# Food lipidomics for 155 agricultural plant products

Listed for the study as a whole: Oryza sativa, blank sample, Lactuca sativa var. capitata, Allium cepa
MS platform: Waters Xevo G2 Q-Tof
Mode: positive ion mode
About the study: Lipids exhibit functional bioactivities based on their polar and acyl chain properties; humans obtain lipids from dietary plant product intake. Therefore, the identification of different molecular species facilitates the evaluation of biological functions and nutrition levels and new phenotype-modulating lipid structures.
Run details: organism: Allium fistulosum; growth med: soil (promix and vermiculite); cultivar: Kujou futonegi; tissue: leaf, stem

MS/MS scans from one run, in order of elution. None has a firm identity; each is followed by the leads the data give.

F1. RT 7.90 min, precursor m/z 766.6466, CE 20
mz:151.0758 int:100 [C9H11O2+]
mz:149.1313 int:46 [C11H17+]
mz:123.1171 int:37 [C9H15+]
mz:109.1033 int:32
mz:191.1048 int:32
mz:135.1181 int:28
mz:121.0985 int:26
mz:177.1616 int:21
mz:163.1491 int:19 [C12H19+]
mz:203.1784 int:18 [C15H23+]
mz:161.1326 int:16 [C12H17+]
mz:173.1246 int:14
mz:217.1973 int:12
mz:175.1463 int:11
mz:296.2238 int:11
mz:189.0924 int:10 [C12H13O2+]
mz:107.0843 int:10
mz:152.0846 int:9
mz:147.1160 int:9 [C11H15+]
mz:137.1317 int:9 [C10H17+]
mz:189.1628 int:9 [C14H21+]
mz:283.1681 int:9 [C19H23O2+]
ID: Tentatively Plastoquinone, CC(C)=CCCC(C)=CCCC(C)=CCCC(C)=CCCC(C)=CCCC(C)=CCCC(C)=CCCC(C)=CCCC(C)=CCC1=CC(=O)C(C)=C(C)C1=O or a related isomer (C53H80O2, [M+NH4]+). Class: Prenol lipids. A better scan would help confirm this.
Possible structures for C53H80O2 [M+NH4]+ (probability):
  Plastoquinone, CC(C)=CCCC(C)=CCCC(C)=CCCC(C)=CCCC(C)=CCCC(C)=CCCC(C)=CCCC(C)=CCCC(C)=CCC1=CC(=O)C(C)=C(C)C1=O: 0.28
  CC(C)=CCCC(C)=CCCC(C)=CCCC(C)=CCCC(C)=CCCC=C(C)CCC(C)=CCCC(C)=CCCC(C)=CCC1=CC(=O)C(C)=C(C)C1=O: 0.05
  CC(C)=CCCC(C)=CCCC(C)=CCCC(C)=CCCC(C)=CCCC(C)=CCCC(C)=CCCC(C)=CCCC(C)=CCCC1=CC(=O)C=C(C)C1=O: 0.03
  something else: 0.64

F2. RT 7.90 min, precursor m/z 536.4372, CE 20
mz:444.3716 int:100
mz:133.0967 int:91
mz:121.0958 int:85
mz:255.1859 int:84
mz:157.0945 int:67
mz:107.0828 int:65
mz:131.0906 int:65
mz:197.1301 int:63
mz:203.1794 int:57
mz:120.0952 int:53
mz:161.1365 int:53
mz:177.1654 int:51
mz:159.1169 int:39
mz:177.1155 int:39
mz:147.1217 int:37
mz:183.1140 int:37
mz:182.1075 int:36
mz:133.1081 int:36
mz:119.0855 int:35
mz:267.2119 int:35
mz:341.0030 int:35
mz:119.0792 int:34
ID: Small ions: 159.1169 C12H15+, 133.0967 C5H13N2O2+, 119.0855 C9H11+. Formula: undetermined. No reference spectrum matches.

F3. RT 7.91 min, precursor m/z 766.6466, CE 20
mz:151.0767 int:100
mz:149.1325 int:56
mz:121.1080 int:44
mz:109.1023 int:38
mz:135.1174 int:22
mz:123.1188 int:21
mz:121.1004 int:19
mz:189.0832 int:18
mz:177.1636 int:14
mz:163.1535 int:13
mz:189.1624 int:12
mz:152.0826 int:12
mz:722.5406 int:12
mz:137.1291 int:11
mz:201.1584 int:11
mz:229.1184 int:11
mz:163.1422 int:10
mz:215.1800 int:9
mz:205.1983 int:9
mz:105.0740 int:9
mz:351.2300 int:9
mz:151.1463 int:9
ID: Ion formula probably C53H84NO2+.

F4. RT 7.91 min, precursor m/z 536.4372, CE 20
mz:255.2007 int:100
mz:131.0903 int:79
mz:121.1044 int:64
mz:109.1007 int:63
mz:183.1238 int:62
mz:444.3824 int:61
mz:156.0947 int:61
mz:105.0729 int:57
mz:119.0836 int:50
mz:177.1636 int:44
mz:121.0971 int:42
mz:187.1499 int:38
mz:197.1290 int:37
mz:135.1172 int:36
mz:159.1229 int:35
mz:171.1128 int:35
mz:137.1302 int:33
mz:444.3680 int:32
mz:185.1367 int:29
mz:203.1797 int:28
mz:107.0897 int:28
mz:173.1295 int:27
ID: Small ions: 159.1229 C6H15N4O+, 109.1007 C8H13+. Formula: undetermined. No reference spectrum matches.

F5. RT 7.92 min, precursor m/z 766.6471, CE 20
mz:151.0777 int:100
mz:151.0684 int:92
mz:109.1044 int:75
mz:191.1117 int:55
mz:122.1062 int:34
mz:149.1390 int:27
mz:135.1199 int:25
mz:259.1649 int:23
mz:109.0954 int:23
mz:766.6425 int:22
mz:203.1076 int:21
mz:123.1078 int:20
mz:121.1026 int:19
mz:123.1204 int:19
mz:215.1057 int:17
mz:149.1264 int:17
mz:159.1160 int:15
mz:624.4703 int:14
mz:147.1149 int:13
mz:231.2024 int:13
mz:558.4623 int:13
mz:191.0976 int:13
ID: Ion formula probably C53H84NO2+. A better scan would help confirm this. Some main peaks are unassigned, so the spectrum may be mixed.

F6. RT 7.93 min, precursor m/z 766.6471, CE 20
mz:151.0763 int:100 [C9H11O2+]
mz:149.1387 int:38
mz:191.1038 int:25
mz:340.3115 int:24 [C25H40+•]
mz:205.1149 int:20
mz:259.1730 int:20
mz:199.1516 int:17
mz:149.1302 int:16
mz:205.1272 int:14
mz:107.0854 int:13 [C8H11+]
mz:109.1016 int:11 [C8H13+]
mz:495.4411 int:11 [C34H57NO+•]
mz:477.4508 int:11
mz:625.4772 int:11
mz:123.1172 int:11 [C9H15+]
mz:217.1927 int:10
mz:599.4797 int:10 [C42H63O2+]
mz:123.1244 int:10
mz:135.1223 int:10
mz:201.1585 int:10
mz:206.1951 int:9
mz:205.2009 int:9
ID: C53H84NO2+; most likely C53H80O2 as [M+NH4]+. No structure assigned. A better scan would help confirm this.
Possible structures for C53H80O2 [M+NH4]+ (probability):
  Plastoquinone, CC(C)=CCCC(C)=CCCC(C)=CCCC(C)=CCCC(C)=CCCC(C)=CCCC(C)=CCCC(C)=CCCC(C)=CCC1=CC(=O)C(C)=C(C)C1=O: 0.33
  CC(C)=CCCC(C)=CCCC(C)=CCCC(C)=CCCC(C)=CCCC=C(C)CCC(C)=CCCC(C)=CCCC(C)=CCC1=CC(=O)C(C)=C(C)C1=O: 0.03
  something else: 0.64

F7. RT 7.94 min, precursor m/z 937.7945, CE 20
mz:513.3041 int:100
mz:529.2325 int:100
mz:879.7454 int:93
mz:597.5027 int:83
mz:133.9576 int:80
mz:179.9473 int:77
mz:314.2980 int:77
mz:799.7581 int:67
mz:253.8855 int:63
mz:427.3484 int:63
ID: Ion formula C59H105N2O6+; adduct and structure open. Another ion of the same compound would help confirm this.

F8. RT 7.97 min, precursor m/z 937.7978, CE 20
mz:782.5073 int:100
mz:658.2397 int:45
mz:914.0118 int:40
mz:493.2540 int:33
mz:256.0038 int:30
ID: Ion formula C59H105N2O6+; adduct and structure open. Another ion of the same compound would help confirm this. Some main peaks are unassigned, so the spectrum may be mixed.

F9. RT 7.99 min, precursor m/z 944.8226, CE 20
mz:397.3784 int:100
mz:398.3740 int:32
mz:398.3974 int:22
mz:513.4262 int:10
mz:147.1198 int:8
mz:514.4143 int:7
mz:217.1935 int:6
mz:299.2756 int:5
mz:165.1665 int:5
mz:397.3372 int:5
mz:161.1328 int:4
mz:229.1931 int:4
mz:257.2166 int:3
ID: Ion formula probably C59H110NO7+. Some main peaks are unassigned, so the spectrum may be mixed.

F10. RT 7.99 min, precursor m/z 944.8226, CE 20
mz:397.3828 int:100 [C29H49+]
mz:398.3763 int:15 [C28H48N+]
mz:513.4197 int:11 [C33H55NO3+•]
mz:161.1287 int:9
mz:106.0846 int:7
mz:111.1264 int:5
mz:147.1129 int:4
mz:299.2696 int:4
mz:135.1182 int:4
mz:229.1986 int:4
mz:339.9137 int:4
mz:243.2016 int:4
mz:287.2742 int:4
mz:398.4120 int:4
mz:203.1770 int:4
mz:109.1070 int:3
mz:301.2853 int:3
mz:149.1320 int:3
mz:201.1645 int:3
ID: [M+NH4]+ of C59H106O7; probably CCCCCCCCCCCCCCCCCCCCCCCC(=O)OCC1OC(OC2CCC3(C)C(=CCC4C3CCC3(C)C(C(C)CCC(CC)C(C)C)CCC43)C2)C(O)C(O)C1O or a near isomer. Class: Steroids and steroid derivatives.
Possible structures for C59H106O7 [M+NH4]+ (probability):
  CCCCCCCCCCCCCCCCCCCCCCCC(=O)OCC1OC(OC2CCC3(C)C(=CCC4C3CCC3(C)C(C(C)CCC(CC)C(C)C)CCC43)C2)C(O)C(O)C1O: 0.09
  CCCCCCCCCCCCCCCCCCCCCCCCC(=O)OCC1OC(OC2CCC3(C)C(=CCC4C3CCC3(C)C(C(C)CCC(C)C(C)C)CCC43)C2)C(O)C(O)C1O: 0.07
  CCCCCCCCCCCCCCCCCCCCCCCCCC(=O)OCC1OC(OC2CCC3(C)C(=CCC4C3CCC3(C)C(C(C)CCCC(C)C)CCC43)C2)C(O)C(O)C1O: 0.04
  something else: 0.80

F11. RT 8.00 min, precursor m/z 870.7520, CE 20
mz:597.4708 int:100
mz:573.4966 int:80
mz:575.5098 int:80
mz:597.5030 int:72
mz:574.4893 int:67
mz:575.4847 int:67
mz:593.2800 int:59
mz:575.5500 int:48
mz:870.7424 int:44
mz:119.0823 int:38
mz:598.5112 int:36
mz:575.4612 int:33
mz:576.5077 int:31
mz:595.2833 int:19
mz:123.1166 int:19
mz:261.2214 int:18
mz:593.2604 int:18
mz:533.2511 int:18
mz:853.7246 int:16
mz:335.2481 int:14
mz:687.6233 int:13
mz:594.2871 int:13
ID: Ion formula C55H100NO6+; adduct and structure open. A better scan would help confirm this.

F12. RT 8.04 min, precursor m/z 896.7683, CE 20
mz:601.5125 int:100
mz:595.4711 int:53 [C39H63O4+]
mz:599.4999 int:44 [C39H67O4+]
mz:602.5296 int:38 [C39H70O4+•]
mz:896.7703 int:36 [C57H102NO6+ precursor]
mz:600.5165 int:31 [C35H70NO6+]
mz:596.4758 int:21
mz:603.5334 int:20 [C39H71O4+]
mz:261.2186 int:19
mz:600.4887 int:15
mz:602.5067 int:15
mz:597.5070 int:15 [C36H69O6+]
mz:879.7382 int:14 [C57H99O6+ (NH3 lost)]
mz:121.1038 int:10
mz:862.7408 int:9
mz:149.1292 int:8
mz:880.7716 int:7
mz:861.7678 int:6
mz:341.2993 int:6
mz:161.1327 int:6 [C12H17+]
mz:263.2380 int:6 [C18H31O+]
mz:879.7687 int:5
ID: Ion formula C57H102NO6+; adduct and structure open. Class: Glycerolipids.

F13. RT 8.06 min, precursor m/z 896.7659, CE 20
mz:601.5182 int:100 [C39H69O4+]
mz:602.5102 int:57 [C38H68NO4+]
mz:595.4662 int:44
mz:896.7764 int:33 [C57H102NO6+ precursor]
mz:879.7264 int:26
mz:596.4750 int:23
mz:261.2254 int:17
mz:599.5029 int:16 [C39H67O4+]
mz:159.1189 int:13
mz:880.7442 int:11 [C56H98NO6+ (CH4 lost)]
mz:603.5333 int:10 [C39H71O4+]
mz:596.4517 int:9
mz:597.4891 int:7 [C39H65O4+]
mz:600.5091 int:7
mz:317.2430 int:6
mz:596.5059 int:5 [C39H66NO3+]
mz:341.3035 int:5 [C21H41O3+]
mz:597.4662 int:4
mz:603.4993 int:4 [C38H67O5+]
mz:161.1327 int:4
mz:121.1031 int:4
mz:131.0811 int:4
ID: Ion formula C57H102NO6+; adduct and structure open. A better scan would help confirm this.

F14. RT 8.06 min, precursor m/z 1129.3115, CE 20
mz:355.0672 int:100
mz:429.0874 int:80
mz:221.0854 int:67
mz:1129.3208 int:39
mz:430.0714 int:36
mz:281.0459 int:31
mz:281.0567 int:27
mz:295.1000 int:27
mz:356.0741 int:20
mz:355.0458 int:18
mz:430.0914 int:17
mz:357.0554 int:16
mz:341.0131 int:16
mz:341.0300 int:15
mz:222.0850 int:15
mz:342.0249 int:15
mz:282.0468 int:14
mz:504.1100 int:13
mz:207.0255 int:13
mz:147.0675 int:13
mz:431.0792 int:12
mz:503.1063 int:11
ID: Likely siloxane background ion.

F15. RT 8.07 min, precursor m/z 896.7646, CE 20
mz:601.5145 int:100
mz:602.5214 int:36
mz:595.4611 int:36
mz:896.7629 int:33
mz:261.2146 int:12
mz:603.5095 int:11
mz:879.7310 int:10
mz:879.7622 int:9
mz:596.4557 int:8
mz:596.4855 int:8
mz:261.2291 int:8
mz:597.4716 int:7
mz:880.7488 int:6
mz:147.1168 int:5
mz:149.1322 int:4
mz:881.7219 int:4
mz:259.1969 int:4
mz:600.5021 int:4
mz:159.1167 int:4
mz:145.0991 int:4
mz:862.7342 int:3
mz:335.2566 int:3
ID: Ion formula C57H102NO6+; adduct and structure open.
